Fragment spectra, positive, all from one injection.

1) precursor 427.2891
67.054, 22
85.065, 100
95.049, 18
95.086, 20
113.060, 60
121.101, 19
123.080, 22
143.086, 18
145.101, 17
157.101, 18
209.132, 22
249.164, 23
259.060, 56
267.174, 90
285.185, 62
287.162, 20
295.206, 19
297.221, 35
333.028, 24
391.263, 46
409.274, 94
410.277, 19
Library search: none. Formula: undetermined. By mass alone: 157.101 C12H13+, 145.101 C11H13+, 143.086 C11H11+, 123.080 C8H11O+, 121.101 C9H13+, 113.060 C6H9O2+, 95.086 C7H11+, 95.049 C6H7O+, 85.065 C5H9O+, 67.054 C5H7+. RT 269 s.

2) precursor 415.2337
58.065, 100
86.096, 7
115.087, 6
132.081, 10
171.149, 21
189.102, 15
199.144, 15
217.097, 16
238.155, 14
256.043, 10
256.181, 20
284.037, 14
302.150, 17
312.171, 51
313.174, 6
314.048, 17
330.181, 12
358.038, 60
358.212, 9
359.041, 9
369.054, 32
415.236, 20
[M+H]+ of C22H30N4O4; probably Tentoxin, CC(C)CC1NC(=O)C(C)N(C)C(=O)CNC(=O)C(=Cc2ccccc2)N(C)C1=O or a near isomer. RT 271 s.
Fragment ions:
  m/z 58.065 C3H8N+
  m/z 86.096 C5H12N+
  m/z 115.087 C5H11N2O+
  m/z 132.081 C9H10N+
  m/z 171.149 C9H19N2O+
  m/z 189.102 C11H13N2O+
  m/z 199.144 C10H19N2O2+
  m/z 217.097 C12H13N2O2+
  m/z 238.155 C12H20N3O2+
  m/z 256.181 C16H22N3+
  m/z 302.150 C16H20N3O3+
  m/z 312.171 C18H22N3O2+
  m/z 330.181 C18H24N3O3+ loss of C4H7NO
  m/z 358.212 C20H28N3O3+ loss of C2H3NO
  m/z 415.236 C22H31N4O4+ precursor
Chance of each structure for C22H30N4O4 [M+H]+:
  0.79 Tentoxin, CC(C)CC1NC(=O)C(C)N(C)C(=O)CNC(=O)C(=Cc2ccccc2)N(C)C1=O
  0.05 CC(C)CC1NC(=O)C(=Cc2ccccc2)N(C)C(=O)CNC(=O)C(C)N(C)C1=O
  0.16 not listed

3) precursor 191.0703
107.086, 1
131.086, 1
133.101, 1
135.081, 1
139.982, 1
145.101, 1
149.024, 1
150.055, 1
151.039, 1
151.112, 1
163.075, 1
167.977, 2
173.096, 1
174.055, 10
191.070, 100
Best ion formula, uncertain: C11H11O3+. This scan alone may not settle the call. RT 272 s.

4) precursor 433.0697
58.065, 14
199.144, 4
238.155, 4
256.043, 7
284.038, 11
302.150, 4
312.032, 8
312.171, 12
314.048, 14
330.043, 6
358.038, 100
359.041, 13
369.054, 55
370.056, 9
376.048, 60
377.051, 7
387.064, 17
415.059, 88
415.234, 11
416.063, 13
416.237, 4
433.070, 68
C19H17N2O8S+; most likely C19H16N2O8S as [M+H]+. No structure assigned. This scan alone may not settle the call. RT 274 s.
Fragment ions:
  m/z 58.065 C3H8N+
  m/z 256.043 C14H10NO2S+
  m/z 284.038 C15H10NO3S+
  m/z 312.032 C16H10NO4S+
  m/z 314.048 C16H12NO4S+
  m/z 330.043 C16H12NO5S+
  m/z 358.038 C17H12NO6S+ loss of C2H5NO2
  m/z 369.054 C18H13N2O5S+ loss of CH2O2 + H2O
  m/z 376.048 C17H14NO7S+ loss of C2H3NO
  m/z 387.064 C18H15N2O6S+ loss of CH2O2
  m/z 415.059 C19H15N2O7S+ loss of H2O
  m/z 433.070 C19H17N2O8S+ precursor

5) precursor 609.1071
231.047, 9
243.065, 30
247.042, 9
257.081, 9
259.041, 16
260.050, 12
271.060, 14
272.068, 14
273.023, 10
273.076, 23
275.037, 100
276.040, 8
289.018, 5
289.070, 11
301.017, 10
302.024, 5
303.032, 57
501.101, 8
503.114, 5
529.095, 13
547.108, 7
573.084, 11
Best ion formula, uncertain: C30H25O12S+. This scan alone may not settle the call. RT 276 s.
Fragment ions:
  m/z 231.047 C13H11O2S+
  m/z 243.065 C14H11O4+
  m/z 247.042 C13H11O3S+
  m/z 257.081 C15H13O4+
  m/z 259.041 C14H11O3S+
  m/z 260.050 C14H12O3S+•
  m/z 271.060 C15H11O5+
  m/z 272.068 C15H12O5+•
  m/z 273.076 C15H13O5+
  m/z 275.037 C14H11O4S+
  m/z 289.070 C15H13O6+
  m/z 301.017 C15H9O5S+
  m/z 303.032 C15H11O5S+
  m/z 501.101 C28H21O7S+
  m/z 529.095 C29H21O8S+ loss of CH4O4
  m/z 547.108 C29H23O9S+ loss of CH2O3
  m/z 573.084 C30H21O10S+ loss of 2 H2O

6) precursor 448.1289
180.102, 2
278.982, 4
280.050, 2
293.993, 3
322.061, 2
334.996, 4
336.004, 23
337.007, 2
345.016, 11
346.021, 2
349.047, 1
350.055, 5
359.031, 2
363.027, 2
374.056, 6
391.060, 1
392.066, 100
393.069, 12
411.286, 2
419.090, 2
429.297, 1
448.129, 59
Likely metal adduct ion. RT 279 s.

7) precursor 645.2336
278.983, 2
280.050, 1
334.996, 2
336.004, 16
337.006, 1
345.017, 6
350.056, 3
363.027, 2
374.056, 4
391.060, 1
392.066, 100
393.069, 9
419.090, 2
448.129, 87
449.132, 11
Best ion formula, uncertain: C33H39O13+. The selected precursor is its M+2 isotope peak. RT 280 s.

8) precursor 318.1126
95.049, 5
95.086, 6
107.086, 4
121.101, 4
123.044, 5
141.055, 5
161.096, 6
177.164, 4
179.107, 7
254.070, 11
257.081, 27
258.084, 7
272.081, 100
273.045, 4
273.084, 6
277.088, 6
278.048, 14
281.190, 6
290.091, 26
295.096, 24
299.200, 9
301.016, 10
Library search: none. Formula: undetermined. By mass alone: 123.044 C7H7O2+, 95.086 C7H11+, 95.049 C6H7O+. RT 284 s.

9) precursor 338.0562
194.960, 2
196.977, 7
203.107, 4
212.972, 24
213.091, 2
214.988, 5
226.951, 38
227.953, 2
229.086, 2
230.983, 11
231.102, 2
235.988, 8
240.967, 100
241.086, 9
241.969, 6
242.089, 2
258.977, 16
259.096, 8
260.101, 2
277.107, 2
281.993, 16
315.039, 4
Likely inorganic or metal-containing ion. RT 290 s.

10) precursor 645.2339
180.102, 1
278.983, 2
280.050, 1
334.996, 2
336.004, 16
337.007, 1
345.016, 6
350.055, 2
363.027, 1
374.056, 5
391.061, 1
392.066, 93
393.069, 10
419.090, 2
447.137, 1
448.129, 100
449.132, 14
Best ion formula, uncertain: C33H39O13+. The selected precursor is its M+2 isotope peak. RT 291 s.

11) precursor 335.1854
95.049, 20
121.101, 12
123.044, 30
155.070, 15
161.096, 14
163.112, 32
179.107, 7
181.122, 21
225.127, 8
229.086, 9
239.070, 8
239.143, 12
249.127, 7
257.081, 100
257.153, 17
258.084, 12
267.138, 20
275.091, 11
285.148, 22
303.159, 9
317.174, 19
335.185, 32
C19H27O5+; most likely C19H26O5 as [M+H]+. No structure assigned. RT 292 s.
Fragment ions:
  m/z 95.049 C6H7O+
  m/z 121.101 C9H13+
  m/z 123.044 C7H7O2+
  m/z 155.070 C8H11O3+
  m/z 161.096 C11H13O+
  m/z 163.112 C11H15O+
  m/z 179.107 C11H15O2+
  m/z 181.122 C11H17O2+
  m/z 225.127 C16H17O+
  m/z 239.143 C17H19O+ loss of C2H8O4
  m/z 249.127 C18H17O+ loss of CH10O4
  m/z 257.153 C17H21O2+ loss of C2H6O3
  m/z 267.138 C18H19O2+ loss of CH8O3
  m/z 285.148 C18H21O3+ loss of CH6O2
  m/z 303.159 C18H23O4+ loss of CH4O
  m/z 317.174 C19H25O4+ loss of H2O
  m/z 335.185 C19H27O5+ precursor

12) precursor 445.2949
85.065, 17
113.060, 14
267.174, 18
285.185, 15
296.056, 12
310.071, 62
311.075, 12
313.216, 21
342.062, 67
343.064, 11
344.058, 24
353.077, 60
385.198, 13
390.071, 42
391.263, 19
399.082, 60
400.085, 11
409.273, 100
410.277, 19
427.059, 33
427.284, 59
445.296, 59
C27H41O5+; most likely C27H40O5 as [M+H]+. No structure assigned. Some main peaks are unassigned, so the spectrum may be mixed. RT 294 s.

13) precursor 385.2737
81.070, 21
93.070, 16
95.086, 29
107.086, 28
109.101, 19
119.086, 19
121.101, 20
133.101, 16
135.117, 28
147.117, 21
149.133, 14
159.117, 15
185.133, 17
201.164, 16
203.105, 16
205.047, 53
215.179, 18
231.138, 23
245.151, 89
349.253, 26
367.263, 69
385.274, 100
[M+H-H2O]+ of C25H38O4; best candidate, uncertain: terpestacin, CC1=CCC2(C)C(=O)C(O)=C(C(C)CO)C2CC=C(C)C(O)CCC(C)=CCC1. RT 295 s.
Fragment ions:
  m/z 81.070 C6H9+
  m/z 93.070 C7H9+
  m/z 95.086 C7H11+
  m/z 107.086 C8H11+
  m/z 109.101 C8H13+
  m/z 119.086 C9H11+
  m/z 121.101 C9H13+
  m/z 133.101 C10H13+
  m/z 135.117 C10H15+
  m/z 147.117 C11H15+
  m/z 149.133 C11H17+
  m/z 159.117 C12H15+
  m/z 185.133 C14H17+
  m/z 201.164 C15H21+
  m/z 215.179 C16H23+
  m/z 231.138 C15H19O2+
  m/z 349.253 C25H33O+ loss of 2 H2O
  m/z 367.263 C25H35O2+ loss of H2O
  m/z 385.274 C25H37O3+ precursor
Chance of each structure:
  0.57 terpestacin, CC1=CCC2(C)C(=O)C(O)=C(C(C)CO)C2CC=C(C)C(O)CCC(C)=CCC1 as [M+H-H2O]+
  0.03 C=C(C)C1CCC2(C)CCC3(C)CC4C(C(=O)C(O)C4C)C(C=O)=CCC3C12 as [M+H]+
  0.40 not listed

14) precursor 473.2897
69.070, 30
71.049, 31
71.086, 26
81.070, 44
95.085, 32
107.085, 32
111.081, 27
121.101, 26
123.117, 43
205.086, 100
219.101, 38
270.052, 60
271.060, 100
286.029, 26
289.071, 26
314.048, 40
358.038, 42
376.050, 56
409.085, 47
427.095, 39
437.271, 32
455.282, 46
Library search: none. Formula: undetermined. By mass alone: 123.117 C9H15+, 121.101 C9H13+, 111.081 C7H11O+, 107.085 C8H11+, 95.085 C7H11+, 81.070 C6H9+, 71.086 C5H11+, 71.049 C4H7O+, 69.070 C5H9+. RT 296 s.

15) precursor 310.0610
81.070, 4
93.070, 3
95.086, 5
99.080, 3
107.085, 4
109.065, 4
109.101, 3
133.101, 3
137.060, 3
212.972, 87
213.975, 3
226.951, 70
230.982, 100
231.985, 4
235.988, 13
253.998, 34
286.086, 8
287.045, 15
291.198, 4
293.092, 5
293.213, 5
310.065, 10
Likely inorganic or metal-containing ion. RT 297 s.

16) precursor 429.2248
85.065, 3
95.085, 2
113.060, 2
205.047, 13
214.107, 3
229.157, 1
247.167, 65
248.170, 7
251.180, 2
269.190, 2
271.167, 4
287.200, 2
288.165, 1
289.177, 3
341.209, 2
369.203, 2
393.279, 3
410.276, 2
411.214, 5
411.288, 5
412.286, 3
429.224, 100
C23H34NaO6+; most likely C23H34O6 as [M+Na]+. No structure assigned. RT 297 s.
Fragment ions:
  m/z 85.065 C5H9O+
  m/z 205.047 C9H10NaO4+
  m/z 247.167 C14H24NaO2+
  m/z 271.167 C16H24NaO2+
  m/z 289.177 C16H26NaO3+
  m/z 411.214 C23H32NaO5+ loss of H2O
  m/z 429.224 C23H34NaO6+ precursor

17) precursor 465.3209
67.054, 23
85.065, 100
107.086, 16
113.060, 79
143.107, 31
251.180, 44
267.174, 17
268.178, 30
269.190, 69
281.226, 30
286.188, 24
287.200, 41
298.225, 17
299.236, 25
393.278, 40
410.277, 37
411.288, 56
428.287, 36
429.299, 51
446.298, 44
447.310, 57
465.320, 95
C27H45O6+; most likely C27H44O6 as [M+H]+. No structure assigned. RT 299 s.
Fragment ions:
  m/z 67.054 C5H7+
  m/z 85.065 C5H9O+
  m/z 107.086 C8H11+
  m/z 113.060 C6H9O2+
  m/z 143.107 C8H15O2+
  m/z 251.180 C19H23+
  m/z 287.200 C19H27O2+
  m/z 299.236 C21H31O+
  m/z 393.278 C27H37O2+ loss of H8O4
  m/z 411.288 C27H39O3+ loss of 3 H2O
  m/z 429.299 C27H41O4+ loss of 2 H2O
  m/z 447.310 C27H43O5+ loss of H2O
  m/z 465.320 C27H45O6+ precursor

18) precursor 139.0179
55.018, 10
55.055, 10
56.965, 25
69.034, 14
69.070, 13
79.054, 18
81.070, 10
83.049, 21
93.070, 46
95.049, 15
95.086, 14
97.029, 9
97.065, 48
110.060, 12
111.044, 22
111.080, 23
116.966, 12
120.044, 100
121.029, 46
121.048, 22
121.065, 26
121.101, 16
Reads as calcium adduct ion (CaC4H7N2O+). This scan alone may not settle the call. RT 299 s.

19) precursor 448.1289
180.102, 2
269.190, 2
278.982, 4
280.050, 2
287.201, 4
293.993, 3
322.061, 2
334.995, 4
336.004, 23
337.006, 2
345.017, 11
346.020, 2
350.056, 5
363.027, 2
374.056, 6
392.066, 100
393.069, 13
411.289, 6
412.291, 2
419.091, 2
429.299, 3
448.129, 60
Likely metal adduct ion. RT 300 s.

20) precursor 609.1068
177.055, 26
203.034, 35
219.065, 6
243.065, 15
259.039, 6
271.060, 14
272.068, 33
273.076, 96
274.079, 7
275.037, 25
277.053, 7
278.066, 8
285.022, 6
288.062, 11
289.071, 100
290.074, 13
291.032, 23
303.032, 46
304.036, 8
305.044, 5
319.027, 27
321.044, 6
C30H25O12S+; most likely C30H24O12S as [M+H]+. No structure assigned. RT 300 s.
Fragment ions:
  m/z 177.055 C10H9O3+
  m/z 203.034 C11H7O4+
  m/z 219.065 C12H11O4+
  m/z 243.065 C14H11O4+
  m/z 271.060 C15H11O5+
  m/z 272.068 C15H12O5+•
  m/z 273.076 C15H13O5+
  m/z 275.037 C14H11O4S+
  m/z 277.053 C14H13O4S+
  m/z 285.022 C15H9O4S+
  m/z 289.071 C15H13O6+
  m/z 291.032 C14H11O5S+
  m/z 303.032 C15H11O5S+
  m/z 319.027 C15H11O6S+

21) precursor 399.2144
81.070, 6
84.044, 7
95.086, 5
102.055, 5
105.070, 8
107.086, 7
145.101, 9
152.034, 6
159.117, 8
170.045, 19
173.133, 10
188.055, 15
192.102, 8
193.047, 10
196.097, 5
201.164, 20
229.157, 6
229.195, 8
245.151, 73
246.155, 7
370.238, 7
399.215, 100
C22H32NaO5+; most likely C22H32O5 as [M+Na]+. No structure assigned. RT 300 s.
Fragment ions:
  m/z 81.070 C6H9+
  m/z 95.086 C7H11+
  m/z 105.070 C8H9+
  m/z 107.086 C8H11+
  m/z 145.101 C11H13+
  m/z 159.117 C12H15+
  m/z 173.133 C13H17+
  m/z 193.047 C8H10NaO4+
  m/z 201.164 C15H21+
  m/z 229.195 C17H25+
  m/z 245.151 C14H22NaO2+
  m/z 399.215 C22H32NaO5+ precursor

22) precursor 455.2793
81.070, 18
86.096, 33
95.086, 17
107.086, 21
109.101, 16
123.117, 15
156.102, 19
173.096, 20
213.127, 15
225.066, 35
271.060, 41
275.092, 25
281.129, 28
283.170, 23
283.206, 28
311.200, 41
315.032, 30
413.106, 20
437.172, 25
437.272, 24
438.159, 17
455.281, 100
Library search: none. Formula: undetermined. By mass alone: 156.102 C8H14NO2+, 123.117 C9H15+, 109.101 C8H13+, 107.086 C8H11+, 95.086 C7H11+, 86.096 C5H12N+, 81.070 C6H9+. Often a marker: 86.096 (leucine or isoleucine immonium); isomers are possible. RT 300 s.

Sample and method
Species: Alternaria
Instrument: Q Exactive
Run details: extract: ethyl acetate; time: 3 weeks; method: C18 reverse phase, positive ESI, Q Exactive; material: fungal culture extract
Title: Chemical and Genetic Fungal Diversity
Repository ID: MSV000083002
